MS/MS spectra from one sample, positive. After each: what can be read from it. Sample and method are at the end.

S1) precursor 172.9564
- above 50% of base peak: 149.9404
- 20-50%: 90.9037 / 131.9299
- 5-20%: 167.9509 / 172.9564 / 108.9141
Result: Likely inorganic or metal-containing ion. Estimated probability 0.80. RT 4.9 min.

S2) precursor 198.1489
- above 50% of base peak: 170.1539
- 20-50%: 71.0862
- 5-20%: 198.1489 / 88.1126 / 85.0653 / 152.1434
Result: Tentatively 6-oxo-6-(pentylamino)hexanoic acid, CCCCCNC(=O)CCCCC(=O)O or a related isomer (C11H21NO3, [M+H-H2O]+). Estimated probability 0.51. RT 4.9 min.
Annotated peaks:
  71.0862 C5H11+ (C6H9NO2 lost)
  85.0653 C5H9O+ (C6H11NO lost)
  88.1126 C5H14N+ (C6H6O2 lost)
  152.1434 C10H18N+ (CH2O2 lost)
  170.1539 C10H20NO+ (CO lost)
  198.1489 precursor
Candidates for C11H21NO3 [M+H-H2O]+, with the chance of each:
  6-oxo-6-(pentylamino)hexanoic acid, CCCCCNC(=O)CCCCC(=O)O, p=0.35
  6-(2-methylbutylamino)-6-oxohexanoic acid, CCC(C)CNC(=O)CCCCC(=O)O, p=0.16
  6-(3-methylbutylamino)-6-oxohexanoic acid, CC(C)CCNC(=O)CCCCC(=O)O, p=0.05
  other, p=0.44

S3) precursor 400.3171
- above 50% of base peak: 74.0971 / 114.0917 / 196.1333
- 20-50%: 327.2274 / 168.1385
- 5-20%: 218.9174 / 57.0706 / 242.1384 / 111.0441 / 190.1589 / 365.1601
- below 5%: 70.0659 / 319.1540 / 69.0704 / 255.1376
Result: Fragments with one fitting formula: 168.1385 C10H18NO+, 114.0917 C6H12NO+, 111.0441 C6H7O2+, 74.0971 C4H12N+. Ranked ion formulas (unconfirmed): C21H42N3O4+ (58% of fragment height). RT 4.9 min.

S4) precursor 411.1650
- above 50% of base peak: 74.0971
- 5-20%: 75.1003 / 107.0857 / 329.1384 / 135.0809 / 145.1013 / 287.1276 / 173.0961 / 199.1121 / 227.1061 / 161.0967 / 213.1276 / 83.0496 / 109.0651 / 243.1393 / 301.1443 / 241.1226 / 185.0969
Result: C20H27O9+; most likely C20H26O9 as [M+H]+. No structure assigned. Estimated probability 0.94. RT 5.0 min.
Annotated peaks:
  83.0496 C5H7O+
  107.0857 C8H11+
  109.0651 C7H9O+
  135.0809 C9H11O+
  145.1013 C11H13+
  161.0967 C11H13O+
  173.0961 C12H13O+
  185.0969 C13H13O+
  199.1121 C14H15O+
  213.1276 C15H17O+ (C5H10O8 lost)
  241.1226 C16H17O2+ (C4H10O7 lost)
  243.1393 C16H19O2+ (C4H8O7 lost)
  301.1443 C18H21O4+ (C2H6O5 lost)
  329.1384 C19H21O5+ (CH6O4 lost)
Candidates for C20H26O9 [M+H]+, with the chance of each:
  Bruceine D, CC1=CC(=O)C(O)C2(C)C1CC1OC(=O)C(O)C3(O)C4(C)OCC13C2C(O)C4O, p=0.17
  13,21-dihydroeurycomanone, CC1=CC(=O)C(O)C2(C)C1CC1OC(=O)C(O)C3(O)C(C)C(O)C4(O)OCC13C42, p=0.06
  other, p=0.77

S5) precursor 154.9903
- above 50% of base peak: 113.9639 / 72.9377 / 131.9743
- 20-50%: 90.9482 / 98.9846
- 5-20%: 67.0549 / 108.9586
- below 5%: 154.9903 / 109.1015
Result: Likely inorganic or metal-containing ion. Estimated probability 0.80. RT 5.0 min.

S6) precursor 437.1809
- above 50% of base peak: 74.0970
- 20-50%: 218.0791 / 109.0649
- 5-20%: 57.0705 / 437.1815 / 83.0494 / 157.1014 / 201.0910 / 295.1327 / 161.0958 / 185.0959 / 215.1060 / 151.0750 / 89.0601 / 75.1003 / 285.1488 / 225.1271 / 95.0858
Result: Best ion formula, uncertain: C22H29O9+. Estimated probability 0.59. RT 5.1 min.
Annotated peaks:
  57.0705 C4H9+
  83.0494 C5H7O+
  89.0601 C4H9O2+
  95.0858 C7H11+
  109.0649 C7H9O+
  151.0750 C9H11O2+
  157.1014 C12H13+
  161.0958 C11H13O+
  185.0959 C13H13O+
  201.0910 C13H13O2+
  225.1271 C16H17O+
  285.1488 C18H21O3+ (C4H8O6 lost)
  437.1815 precursor

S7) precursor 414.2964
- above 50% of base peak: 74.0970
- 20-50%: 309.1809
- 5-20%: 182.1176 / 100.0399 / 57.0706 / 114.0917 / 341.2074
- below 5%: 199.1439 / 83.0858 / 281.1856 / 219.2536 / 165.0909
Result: C21H40N3O5+; most likely C21H39N3O5 as [M+H]+. No structure assigned. This scan alone may not settle the call. Estimated probability 0.72. RT 5.1 min.
Annotated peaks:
  57.0706 C4H9+
  74.0970 C4H12N+
  83.0858 C6H11+
  100.0399 C4H6NO2+
  114.0917 C6H12NO+
  165.0909 C10H13O2+
  182.1176 C10H16NO2+
  199.1439 C10H19N2O2+
  341.2074 C17H29N2O5+ (C4H11N lost)

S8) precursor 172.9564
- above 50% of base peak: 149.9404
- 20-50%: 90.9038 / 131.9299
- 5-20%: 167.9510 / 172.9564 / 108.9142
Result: Likely inorganic or metal-containing ion. Estimated probability 0.80. RT 5.2 min.

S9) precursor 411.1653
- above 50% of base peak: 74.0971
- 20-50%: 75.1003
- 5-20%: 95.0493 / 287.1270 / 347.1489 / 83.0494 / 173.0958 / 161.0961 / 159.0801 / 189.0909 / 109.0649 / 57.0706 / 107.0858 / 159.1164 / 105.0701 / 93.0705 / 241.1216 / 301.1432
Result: C20H27O9+; most likely C20H26O9 as [M+H]+. No structure assigned. Estimated probability 0.92. RT 5.2 min.
Annotated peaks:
  57.0706 C4H9+
  83.0494 C5H7O+
  93.0705 C7H9+
  95.0493 C6H7O+
  105.0701 C8H9+
  107.0858 C8H11+
  109.0649 C7H9O+
  159.0801 C11H11O+
  159.1164 C12H15+
  161.0961 C11H13O+
  173.0958 C12H13O+
  189.0909 C12H13O2+

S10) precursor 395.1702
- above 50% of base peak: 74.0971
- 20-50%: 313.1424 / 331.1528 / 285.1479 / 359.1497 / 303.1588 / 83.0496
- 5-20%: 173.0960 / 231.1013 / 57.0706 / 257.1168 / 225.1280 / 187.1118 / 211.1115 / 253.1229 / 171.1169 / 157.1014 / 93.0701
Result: C20H27O8+; most likely C20H26O8 as [M+H]+. No structure assigned. Estimated probability 0.87. RT 5.2 min.
Annotated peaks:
  57.0706 C4H9+
  83.0496 C5H7O+
  93.0701 C7H9+
  157.1014 C12H13+
  171.1169 C13H15+
  173.0960 C12H13O+
  187.1118 C13H15O+
  211.1115 C15H15O+ (C5H12O7 lost)
  225.1280 C16H17O+ (C4H10O7 lost)
  231.1013 C14H15O3+ (C6H12O5 lost)
  253.1229 C17H17O2+ (C3H10O6 lost)
  359.1497 C20H23O6+ (2 H2O lost)

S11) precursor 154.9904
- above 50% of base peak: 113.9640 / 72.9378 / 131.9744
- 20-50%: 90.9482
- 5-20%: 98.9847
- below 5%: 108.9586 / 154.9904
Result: Likely inorganic or metal-containing ion. Estimated probability 0.80. RT 5.3 min.

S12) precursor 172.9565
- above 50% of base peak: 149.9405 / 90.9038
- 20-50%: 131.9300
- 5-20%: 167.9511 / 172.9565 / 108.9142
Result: Likely inorganic or metal-containing ion. Estimated probability 0.80. RT 5.3 min.

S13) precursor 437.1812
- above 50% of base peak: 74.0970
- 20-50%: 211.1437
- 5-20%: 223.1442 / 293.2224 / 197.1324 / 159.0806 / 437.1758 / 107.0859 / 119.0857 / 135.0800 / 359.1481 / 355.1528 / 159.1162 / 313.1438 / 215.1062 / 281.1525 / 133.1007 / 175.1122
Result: Best ion formula, uncertain: C22H29O9+. This scan alone may not settle the call. RT 5.4 min.

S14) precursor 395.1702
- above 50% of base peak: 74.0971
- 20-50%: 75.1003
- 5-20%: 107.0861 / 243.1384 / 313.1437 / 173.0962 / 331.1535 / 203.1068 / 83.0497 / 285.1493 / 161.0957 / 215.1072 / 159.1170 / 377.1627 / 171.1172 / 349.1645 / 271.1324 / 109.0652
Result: C20H27O8+; most likely C20H26O8 as [M+H]+. No structure assigned. Estimated probability 0.90. RT 5.4 min.
Annotated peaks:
  83.0497 C5H7O+
  107.0861 C8H11+
  109.0652 C7H9O+
  159.1170 C12H15+
  161.0957 C11H13O+
  171.1172 C13H15+
  173.0962 C12H13O+
  203.1068 C13H15O2+ (C7H12O6 lost)
  215.1072 C14H15O2+ (C6H12O6 lost)
  243.1384 C16H19O2+ (C4H8O6 lost)
  285.1493 C18H21O3+ (C2H6O5 lost)
  313.1437 C19H21O4+ (CH6O4 lost)

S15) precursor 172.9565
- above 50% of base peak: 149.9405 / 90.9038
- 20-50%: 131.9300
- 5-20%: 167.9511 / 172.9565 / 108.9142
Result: Likely inorganic or metal-containing ion. Estimated probability 0.80. RT 5.4 min.

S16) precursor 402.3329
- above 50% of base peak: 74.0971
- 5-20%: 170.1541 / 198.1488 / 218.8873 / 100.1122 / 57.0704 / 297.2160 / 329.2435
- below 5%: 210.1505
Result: Fragments with one fitting formula: 170.1541 C10H20NO+, 100.1122 C6H14N+, 74.0971 C4H12N+, 57.0704 C4H9+. Ranked ion formulas (unconfirmed): C21H44N3O4+ (49% of fragment height). RT 5.4 min.

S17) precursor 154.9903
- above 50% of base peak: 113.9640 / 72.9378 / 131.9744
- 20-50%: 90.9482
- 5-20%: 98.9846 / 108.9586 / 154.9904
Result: Likely inorganic or metal-containing ion. Estimated probability 0.80. RT 5.4 min.

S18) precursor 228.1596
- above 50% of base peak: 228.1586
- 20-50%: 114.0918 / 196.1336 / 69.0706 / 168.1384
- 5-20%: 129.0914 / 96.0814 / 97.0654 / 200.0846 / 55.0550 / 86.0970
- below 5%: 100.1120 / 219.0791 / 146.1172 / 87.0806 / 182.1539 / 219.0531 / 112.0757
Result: Mass differences fit CH4O to 196.1336, C2H4O2 to 168.1384. Fragments with one fitting formula: 168.1384 C10H18NO+, 129.0914 C7H13O2+, 114.0918 C6H12NO+, 112.0757 C6H10NO+, 100.1120 C6H14N+, 97.0654 C6H9O+, 96.0814 C6H10N+, 87.0806 C5H11O+, 86.0970 C5H12N+. RT 5.4 min.

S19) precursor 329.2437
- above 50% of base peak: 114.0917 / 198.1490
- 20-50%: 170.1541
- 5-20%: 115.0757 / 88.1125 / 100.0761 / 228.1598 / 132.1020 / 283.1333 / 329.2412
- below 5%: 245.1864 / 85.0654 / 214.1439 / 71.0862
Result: C17H33N2O4+; most likely C17H32N2O4 as [M+H]+. No structure assigned. Estimated probability 0.80. RT 5.5 min.
Annotated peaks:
  71.0862 C5H11+
  85.0654 C5H9O+
  88.1125 C5H14N+
  100.0761 C5H10NO+
  114.0917 C6H12NO+
  115.0757 C6H11O2+
  132.1020 C6H14NO2+ (C11H19NO2 lost)
  170.1541 C10H20NO+ (C7H13NO3 lost)
  198.1490 C11H20NO2+ (C6H13NO2 lost)
  214.1439 C11H20NO3+ (C6H13NO lost)
  228.1598 C12H22NO3+ (C5H11NO lost)
  245.1864 C12H25N2O3+ (C5H8O lost)
  329.2412 precursor

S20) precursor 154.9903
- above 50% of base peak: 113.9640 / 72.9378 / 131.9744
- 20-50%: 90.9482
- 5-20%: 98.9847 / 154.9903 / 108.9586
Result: Likely inorganic or metal-containing ion. Estimated probability 0.80. RT 5.5 min.

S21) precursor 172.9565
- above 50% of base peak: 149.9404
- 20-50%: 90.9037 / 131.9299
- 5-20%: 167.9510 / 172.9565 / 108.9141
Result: Likely inorganic or metal-containing ion. Estimated probability 0.80. RT 5.6 min.

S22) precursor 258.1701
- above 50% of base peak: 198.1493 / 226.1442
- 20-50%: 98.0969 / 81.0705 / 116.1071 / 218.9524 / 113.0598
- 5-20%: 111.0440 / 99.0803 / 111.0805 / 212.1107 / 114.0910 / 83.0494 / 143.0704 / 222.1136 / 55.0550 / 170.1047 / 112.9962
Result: C13H24NO4+; most likely C13H23NO4 as [M+H]+. No structure assigned. Estimated probability 0.85. RT 5.6 min.
Annotated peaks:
  55.0550 C4H7+
  81.0705 C6H9+ (C7H15NO4 lost)
  83.0494 C5H7O+ (C8H17NO3 lost)
  98.0969 C6H12N+ (C7H12O4 lost)
  99.0803 C6H11O+ (C7H13NO3 lost)
  111.0440 C6H7O2+ (C7H17NO2 lost)
  111.0805 C7H11O+ (C6H13NO3 lost)
  113.0598 C6H9O2+ (C7H15NO2 lost)
  114.0910 C6H12NO+ (C7H12O3 lost)
  116.1071 C6H14NO+ (C7H10O3 lost)
  143.0704 C7H11O3+ (C6H13NO lost)
  198.1493 C11H20NO2+ (C2H4O2 lost)
  226.1442 C12H20NO3+ (CH4O lost)

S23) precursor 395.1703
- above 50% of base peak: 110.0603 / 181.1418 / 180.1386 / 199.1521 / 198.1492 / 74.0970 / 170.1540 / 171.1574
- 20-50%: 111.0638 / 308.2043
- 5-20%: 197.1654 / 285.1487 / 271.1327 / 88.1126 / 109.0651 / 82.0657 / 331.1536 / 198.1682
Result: Ion formula C20H27O8+; adduct and structure open. This scan alone may not settle the call. Much of the strong signal is not assigned to this ion. RT 5.6 min.

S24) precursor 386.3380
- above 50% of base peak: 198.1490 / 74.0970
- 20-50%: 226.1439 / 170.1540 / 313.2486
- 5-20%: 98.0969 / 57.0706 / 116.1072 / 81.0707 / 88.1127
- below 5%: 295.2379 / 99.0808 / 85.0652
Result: Fragments with one fitting formula: 170.1540 C10H20NO+, 116.1072 C6H14NO+, 98.0969 C6H12N+, 88.1127 C5H14N+, 74.0970 C4H12N+. Ranked ion formulas (unconfirmed): C21H44N3O3+ (63% of fragment height). RT 5.6 min.

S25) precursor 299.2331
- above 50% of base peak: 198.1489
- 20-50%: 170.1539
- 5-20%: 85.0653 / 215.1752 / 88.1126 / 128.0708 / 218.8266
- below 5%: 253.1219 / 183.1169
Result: C16H31N2O3+; most likely C16H30N2O3 as [M+H]+. No structure assigned. Estimated probability 0.71. RT 5.7 min.
Annotated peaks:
  85.0653 C5H9O+
  88.1126 C5H14N+
  128.0708 C6H10NO2+ (C10H21NO lost)
  170.1539 C10H20NO+ (C6H11NO2 lost)
  198.1489 C11H20NO2+ (C5H11NO lost)
  215.1752 C11H23N2O2+ (C5H8O lost)

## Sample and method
Source given for the study: environmental samples
Instrument: Q Exactive
Study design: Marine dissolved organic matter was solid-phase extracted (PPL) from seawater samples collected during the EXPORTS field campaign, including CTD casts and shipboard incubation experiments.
This injection: setting: shipboard incubation experiment; method: LC-MS/MS positive mode, Q Exactive; material: seawater dissolved organic matter (PPL extract)
Study: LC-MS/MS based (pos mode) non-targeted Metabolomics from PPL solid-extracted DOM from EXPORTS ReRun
